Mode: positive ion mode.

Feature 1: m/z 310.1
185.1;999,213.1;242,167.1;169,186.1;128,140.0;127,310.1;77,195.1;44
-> Ion formula probably C17H16N3O3+. RT = 126 s

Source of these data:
Mass spectrometer: Maxis II HD Bruker q-TOF
Run type: standard
Project: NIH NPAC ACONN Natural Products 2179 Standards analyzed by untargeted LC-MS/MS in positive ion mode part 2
